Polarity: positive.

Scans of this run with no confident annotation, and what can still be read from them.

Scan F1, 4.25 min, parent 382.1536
81.070:6[C6H9+] 85.011:7[C4H5S+] 93.070:9[C7H9+] 95.086:7[C7H11+] 105.070:7[C8H9+] 119.086:7[C9H11+] 126.022:8[C2H8NO3S+] 127.021:8[C6H7OS+] 131.085:10[C10H11+] 145.032:5[C6H9O2S+] 145.101:6[C11H13+] 169.104:12[C10H17S+] 182.050:61[C6H8N5S+] 194.049:28[C7H8N5S+ loss of C9H16O4] 250.112:100[C11H16N5S+ (piece *n1cnc2c(NCC=C(C)C)nc(SC)nc21)] 251.115:7 365.179:8 382.155:40[C16H24N5O4S+ precursor]
Assignment: Likely CSc1nc(NCC=C(C)C)c2ncn(C3OC(CO)C(O)C3O)c2n1 (C16H23N5O4S, [M+H]+). Likely class: Purine nucleosides. (p = 0.70).
Possible structures for C16H23N5O4S [M+H]+ (probability): CSc1nc(NCC=C(C)C)c2ncn(C3OC(CO)C(O)C3O)c2n1 0.70 | none of these 0.30

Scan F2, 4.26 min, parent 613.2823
126.022:11[C2H8NO3S+] 180.102:100[C10H14NO2+] 181.105:17 208.064:4 209.133:5 227.144:5[C16H19O+] 303.170:4 304.173:4 305.185:4 319.242:7 337.252:15 462.267:29 463.271:5 480.277:9 498.288:4
Assignment: [M+NH4]+ of C26H45NO10S2; a weak lead is 3-Sulfocholyltaurine, CC(CCC(=O)NCCS(=O)(=O)O)C1CCC2C3C(O)CC4CC(OS(=O)(=O)O)CCC4(C)C3CC(O)C12C or something close to it. Likely class: Steroids and steroid derivatives. (p = 0.51).
Possible structures for C26H45NO10S2 [M+NH4]+ (probability): 3-Sulfocholyltaurine, CC(CCC(=O)NCCS(=O)(=O)O)C1CCC2C3C(O)CC4CC(OS(=O)(=O)O)CCC4(C)C3CC(O)C12C 0.13 | CC(CCC(=O)NCCS(=O)(=O)O)C1CCC2C3C(OS(=O)(=O)O)CC4CC(O)CCC4(C)C3CC(O)C12C 0.06 | CC(CCC(=O)NCCS(=O)(=O)O)C1CCC2C3C(OS(=O)(=O)O)C(O)C4CC(O)CCC4(C)C3CCC12C 0.04 | none of these 0.77

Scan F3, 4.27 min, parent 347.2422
81.070:24[C6H9+] 83.086:13[C6H11+] 93.070:14[C7H9+] 95.086:27[C7H11+] 107.086:14[C8H11+] 109.101:23[C8H13+] 119.086:15[C9H11+] 121.101:29[C9H13+] 131.085:15[C10H11+] 133.101:20[C10H13+] 135.117:18[C10H15+] 145.101:13[C11H13+] 147.117:15[C11H15+] 159.117:13[C12H15+ loss of C6H20O6] 180.102:19 257.191:16[C18H25O+ loss of H10O5] 275.200:100[C18H27O2+ loss of H8O4] 293.211:60[C18H29O3+ loss of 3 H2O]
Assignment: Ion C18H35O6+, likely [M+H]+ of C18H34O6; structure open. Likely class: Fatty Acyls. (p = 0.98).
Possible structures for C18H34O6 [M+H]+ (probability): Phloionic acid, O=C(O)CCCCCCCC(O)C(O)CCCCCCCC(=O)O 0.30 | none of these 0.70

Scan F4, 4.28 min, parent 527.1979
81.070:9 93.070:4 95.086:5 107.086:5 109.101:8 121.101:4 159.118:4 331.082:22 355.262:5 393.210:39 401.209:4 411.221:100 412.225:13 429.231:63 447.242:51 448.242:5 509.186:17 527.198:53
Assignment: Neutral losses: SO3 to 447.242. By mass alone: 109.101 C8H13+, 107.086 C8H11+, 81.070 C6H9+. Formula candidates: C25H36ClN2O6S+ (94% of fragment height).

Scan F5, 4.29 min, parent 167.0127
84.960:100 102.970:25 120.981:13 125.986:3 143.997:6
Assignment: Reads as inorganic or metal-containing ion. (p = 0.80)

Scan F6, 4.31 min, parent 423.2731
81.070:12[C6H9+] 95.086:12[C7H11+] 101.060:9[C5H9O2+] 107.086:8[C8H11+] 143.086:29[C11H11+] 145.101:10[C11H13+] 157.101:15[C12H13+] 169.101:11[C13H13+] 183.117:10[C14H15+] 223.148:21[C17H19+] 225.164:100[C17H21+ loss of C7H18O6] 226.168:9 269.153:10 315.210:12 333.221:21[C24H29O+ loss of H10O5] 351.232:39[C24H31O2+ loss of H8O4] 369.243:49[C24H33O3+ loss of 3 H2O] 387.254:15[C24H35O4+ loss of 2 H2O]
Assignment: Tentative composition C24H39O6+. This scan alone may not settle the call. (p = 0.77).
Possible structures for C24H38O6 [M+H]+ (probability): CC(CCC(=O)O)C1CCC2C3C(O)CC4CC(O)CCC4(C)C3C(=O)C(O)C12C 0.17 | CC(CCC(=O)O)C1CCC2C3C(=O)C(O)C4CC(O)CCC4(C)C3CC(O)C12C 0.07 | CC(CCC(=O)O)C1CCC2C3C(O)CC4CC(O)CCC4(C)C3CC(=O)OC12C 0.04 | none of these 0.72

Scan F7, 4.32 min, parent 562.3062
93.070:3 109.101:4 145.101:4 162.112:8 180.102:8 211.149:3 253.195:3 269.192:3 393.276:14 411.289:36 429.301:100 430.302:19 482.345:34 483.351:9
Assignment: Ion formula C27H48NO9S+; adduct and structure open. This scan alone may not settle the call.

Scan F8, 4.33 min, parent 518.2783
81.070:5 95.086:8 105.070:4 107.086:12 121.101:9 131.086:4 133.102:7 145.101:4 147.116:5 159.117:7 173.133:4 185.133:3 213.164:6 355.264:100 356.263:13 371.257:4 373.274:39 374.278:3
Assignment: By mass alone: 159.117 C12H15+, 133.102 C10H13+, 121.101 C9H13+, 107.086 C8H11+, 95.086 C7H11+. Formula candidates: C25H44NO8S+ (97% of fragment height).

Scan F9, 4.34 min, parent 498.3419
108.048:100 126.022:38 159.117:26[C12H15+] 209.133:28[C16H17+] 213.164:24[C16H21+] 253.195:91[C19H25+] 255.211:66[C19H27+] 271.205:38[C19H27O+] 283.242:37 311.236:24 319.242:42[C24H31+ loss of C3H17NO7] 337.253:86[C24H33O+ loss of C3H15NO6] 380.295:74[C26H38NO+ loss of CH10O6] 409.273:64[C27H37O3+ loss of H11NO4] 427.284:68[C27H39O4+ loss of H9NO3] 444.293:47 445.295:34[C27H41O5+ loss of 2 H2O + NH3] 462.268:26
Assignment: Ion formula C27H48NO7+; adduct and structure open. Likely class: Steroids and steroid derivatives. (p = 0.92)

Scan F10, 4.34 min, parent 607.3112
124.076:10[C7H10NO+] 164.071:5[C9H10NO2+] 166.086:5[C9H12NO2+] 168.102:4 180.102:100[C10H14NO2+] 181.105:5 182.081:5[C9H12NO3+] 257.164:5[C16H21N2O+] 287.139:5[C16H19N2O3+] 301.154:31[C17H21N2O3+] 302.158:4 303.170:34[C17H23N2O3+] 304.173:6 359.161:4[C19H23N2O5+] 464.220:4 482.232:6[C31H32NO4+ loss of C2H11N3O3]
Assignment: Tentative composition C33H43N4O7+. (p = 0.72)

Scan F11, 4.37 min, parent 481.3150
75.027:100 81.070:31[C6H9+] 93.070:28[C7H9+] 95.086:38[C7H11+] 104.107:61 107.086:30[C8H11+] 126.022:49 133.101:36[C10H13+] 145.101:38[C11H13+] 199.148:31[C15H19+] 253.195:90[C19H25+] 255.211:67[C19H27+] 271.205:44[C19H27O+] 283.241:40[C21H31+ loss of C6H14O7] 353.248:29[C24H33O2+ loss of C3H12O5] 359.160:36 409.276:46 427.284:37[C27H39O4+ loss of 3 H2O]
Assignment: Tentative composition C27H45O7+. Another ion of the same compound would help confirm this. (p = 0.88)

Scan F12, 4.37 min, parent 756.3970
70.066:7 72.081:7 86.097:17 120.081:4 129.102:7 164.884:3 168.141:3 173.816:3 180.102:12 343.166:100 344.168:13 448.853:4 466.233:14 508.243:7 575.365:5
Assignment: By mass alone: 129.102 C6H13N2O+, 86.097 C5H12N+, 72.081 C4H10N+, 70.066 C4H8N+. Formula candidates: C43H58N5O3S2+ (82% of fragment height).

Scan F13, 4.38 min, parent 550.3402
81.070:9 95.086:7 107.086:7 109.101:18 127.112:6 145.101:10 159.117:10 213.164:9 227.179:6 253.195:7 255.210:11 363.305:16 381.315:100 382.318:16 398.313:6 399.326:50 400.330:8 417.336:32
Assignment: Ion C27H52NO8S+, likely [M+NH4]+ of C27H48O8S; structure open.

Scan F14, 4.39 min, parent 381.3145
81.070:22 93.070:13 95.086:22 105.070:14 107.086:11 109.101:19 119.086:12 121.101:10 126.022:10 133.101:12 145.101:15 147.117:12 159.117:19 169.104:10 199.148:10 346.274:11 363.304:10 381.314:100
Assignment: Neutral losses: H2O to 363.304. By mass alone: 159.117 C12H15+, 147.117 C11H15+, 145.101 C11H13+, 133.101 C10H13+, 121.101 C9H13+, 119.086 C9H11+, 109.101 C8H13+, 107.086 C8H11+, 105.070 C8H9+, 95.086 C7H11+, 93.070 C7H9+, 81.070 C6H9+.

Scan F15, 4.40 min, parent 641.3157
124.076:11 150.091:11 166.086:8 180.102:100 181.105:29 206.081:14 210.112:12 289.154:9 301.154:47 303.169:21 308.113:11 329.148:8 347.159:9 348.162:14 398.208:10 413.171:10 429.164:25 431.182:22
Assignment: By mass alone: 150.091 C9H12NO+, 124.076 C7H10NO+.

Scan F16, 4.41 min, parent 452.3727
81.070:13[C6H9+] 95.085:9[C7H11+] 107.086:9[C8H11+] 109.101:16[C8H13+] 119.085:8[C9H11+] 121.101:8[C9H13+] 145.101:13[C11H13+] 159.117:13[C12H15+] 213.164:10[C16H21+] 227.179:8[C17H23+] 253.195:8 255.097:12 255.211:11 363.305:13[C27H39+ loss of H11NO4] 381.315:100[C27H41O+ loss of H9NO3] 382.319:17 399.326:38[C27H43O2+ loss of 2 H2O + NH3] 417.337:16[C27H45O3+ loss of H2O + NH3]
Assignment: Ion C27H50NO4+, likely [M+NH4]+ of C27H46O4; structure open. Likely class: Steroids and steroid derivatives. (p = 0.97).
Possible structures for C27H46O4 [M+NH4]+ (probability): 3alpha,7alpha,12alpha-trihydroxy-5beta-cholestan-26-al, CC(C=O)CCCC(C)C1CCC2C3C(O)CC4CC(O)CCC4(C)C3CC(O)C12C 0.12 | 5-Cholestene-3beta,7alpha,12alpha,25-tetrol, CC(CCCC(C)(C)O)C1CCC2C3C(O)C=C4CC(O)CCC4(C)C3CC(O)C12C 0.04 | CC(CCC(O)C(C)(C)O)C1CCC2C3C(O)CC4CC(=O)CCC4(C)C3CCC12C 0.03 | none of these 0.81

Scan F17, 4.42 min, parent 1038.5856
70.065:17 72.081:13 84.081:11 86.096:26 109.101:9[C8H13+] 129.102:11 159.117:8[C12H15+] 213.163:8[C16H21+] 255.211:10[C19H27+] 355.264:33[C24H35O2+] 363.305:10[C27H39+] 373.274:38[C24H37O3+] 381.315:100[C27H41O+] 382.320:14 399.326:89[C27H43O2+] 400.327:10 408.312:8[C24H42NO4+] 417.336:58[C27H45O3+]
Assignment: Tentative composition C50H88NO21+. Likely class: Steroids and steroid derivatives. (p = 0.53)

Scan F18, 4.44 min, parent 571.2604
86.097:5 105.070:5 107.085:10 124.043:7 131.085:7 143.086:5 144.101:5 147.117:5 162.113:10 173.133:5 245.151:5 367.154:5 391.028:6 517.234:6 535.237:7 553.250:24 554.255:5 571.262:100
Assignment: Neutral losses: H2O to 553.250. By mass alone: 173.133 C13H17+, 162.113 C7H16NO3+, 147.117 C11H15+, 143.086 C11H11+, 131.085 C10H11+, 107.085 C8H11+, 105.070 C8H9+, 86.097 C5H12N+.

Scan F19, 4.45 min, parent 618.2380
84.080:3 148.004:100 148.074:4[C7H11NNaO+] 180.102:4 255.149:11 390.822:3 395.255:26 484.249:17 485.244:3 502.261:14[C22H41NNaO10+ loss of C4H4S2] 503.262:3 520.269:18[C26H43NNaO6S+ loss of H2O4S] 538.275:4 584.634:3
Assignment: [M+Na]+ of C26H45NO10S2; a weak lead is 3-Sulfocholyltaurine, CC(CCC(=O)NCCS(=O)(=O)O)C1CCC2C3C(O)CC4CC(OS(=O)(=O)O)CCC4(C)C3CC(O)C12C or something close to it. Likely class: Steroids and steroid derivatives. (p = 0.51).
Possible structures for C26H45NO10S2 [M+Na]+ (probability): 3-Sulfocholyltaurine, CC(CCC(=O)NCCS(=O)(=O)O)C1CCC2C3C(O)CC4CC(OS(=O)(=O)O)CCC4(C)C3CC(O)C12C 0.14 | CC(CCC(=O)NCCS(=O)(=O)O)C1CCC2C3C(OS(=O)(=O)O)CC4CC(O)CCC4(C)C3CC(O)C12C 0.09 | CC(CCC(=O)NCCS(=O)(=O)O)C1CCC2C3C(OS(=O)(=O)O)C(O)C4CC(O)CCC4(C)C3CCC12C 0.07 | none of these 0.70

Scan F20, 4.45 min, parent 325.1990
71.086:7[C5H11+] 91.055:8[C7H7+] 93.070:19[C7H9+] 107.086:9[C8H11+] 109.101:10[C8H13+] 121.101:7[C9H13+] 123.116:7[C9H15+] 131.085:7[C10H11+ loss of C6H19NaO5] 175.075:10 180.102:10 189.164:8[C14H21+ loss of C2H9NaO5] 202.084:6 265.061:6 289.180:9 294.061:7 307.070:9 307.189:6[C16H28NaO4+ loss of H2O] 325.197:100[C16H30NaO5+ precursor]
Assignment: Ion C16H30NaO5+, likely [M+Na]+ of C16H30O5; structure open. Another ion of the same compound would help confirm this. (p = 0.85)

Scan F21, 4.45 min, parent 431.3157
81.070:21[C6H9+] 93.070:16[C7H9+] 95.085:28[C7H11+] 105.070:23[C8H9+] 107.086:27[C8H11+] 109.101:23[C8H13+] 119.086:22[C9H11+] 121.102:21[C9H13+] 133.101:22[C10H13+] 135.117:20[C10H15+] 145.102:28[C11H13+] 146.027:16 147.117:24[C11H15+] 159.117:28[C12H15+] 162.112:67 255.211:25[C19H27+ loss of C8H16O4] 395.295:20[C27H39O2+ loss of 2 H2O] 413.307:100[C27H41O3+ loss of H2O]
Assignment: [M+H-2H2O]+ of C27H46O6; probably CC(CCCC(CO)C(=O)O)C1CCC2C3C(O)CC4CC(O)CCC4(C)C3CC(O)C12C or a near isomer. Likely class: Steroids and steroid derivatives. (p = 0.88).
Possible structures for C27H46O6 [M+H-2H2O]+ (probability): CC(CCCC(CO)C(=O)O)C1CCC2C3C(O)CC4CC(O)CCC4(C)C3CC(O)C12C 0.31 | CC(CCC(O)C(C)C(=O)O)C1CCC2C3C(O)CC4CC(O)CCC4(C)C3CC(O)C12C 0.07 | CC(CC(O)CC(C)C1CCC2C3C(O)CC4CC(O)CCC4(C)C3CC(O)C12C)C(=O)O 0.04 | none of these 0.58

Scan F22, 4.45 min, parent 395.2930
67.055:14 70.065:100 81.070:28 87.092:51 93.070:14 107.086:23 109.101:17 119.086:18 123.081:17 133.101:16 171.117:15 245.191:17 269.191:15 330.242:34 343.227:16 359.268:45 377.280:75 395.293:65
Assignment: By mass alone: 171.117 C13H15+, 133.101 C10H13+, 123.081 C8H11O+, 119.086 C9H11+, 109.101 C8H13+, 107.086 C8H11+, 93.070 C7H9+, 87.092 C4H11N2+, 81.070 C6H9+, 70.065 C4H8N+, 67.055 C5H7+.

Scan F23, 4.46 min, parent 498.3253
75.027:100[C3H7S+] 92.053:28[C3H10NS+] 109.101:18[C8H13+] 126.022:34[C2H8NO3S+] 145.101:11[C11H13+] 159.117:16[C12H15+] 199.148:11[C15H19+] 208.064:15[C7H14NO4S+] 209.133:21[C16H17+] 227.143:19[C16H19O+] 253.195:11[C19H25+] 255.210:11[C19H27+] 319.241:15[C24H31+ loss of C3H17NO5S] 335.237:29[C24H31O+ loss of C3H17NO4S] 337.252:33[C24H33O+ loss of C3H15NO4S] 426.282:16[C27H40NOS+ loss of H8O4] 444.294:22[C27H42NO2S+ loss of 3 H2O] 462.260:25
Assignment: Ion C27H48NO5S+, likely [M+H]+ of C27H47NO5S; structure open. (p = 0.76).
Possible structures for C27H47NO5S [M+H]+ (probability): CSCCNC(=O)CCC(CO)C1CCC2C3C(O)CC4CC(O)CCC4(C)C3CC(O)C12C (in silico) 0.13 | CC(CCC(=O)NCCS(C)=O)C1CCC2C3C(O)CC4CC(O)CCC4(C)C3CC(O)C12C 0.04 | none of these 0.83

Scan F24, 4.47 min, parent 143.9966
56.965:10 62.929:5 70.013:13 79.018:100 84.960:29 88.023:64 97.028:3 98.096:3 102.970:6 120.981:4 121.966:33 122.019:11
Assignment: Reads as inorganic or metal-containing ion. This scan alone may not settle the call. (p = 0.75)

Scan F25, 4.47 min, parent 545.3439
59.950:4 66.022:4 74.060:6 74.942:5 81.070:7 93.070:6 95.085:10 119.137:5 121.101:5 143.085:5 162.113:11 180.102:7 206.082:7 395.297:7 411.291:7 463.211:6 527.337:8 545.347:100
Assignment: Tentative composition C30H50NaO7+. This scan alone may not settle the call.
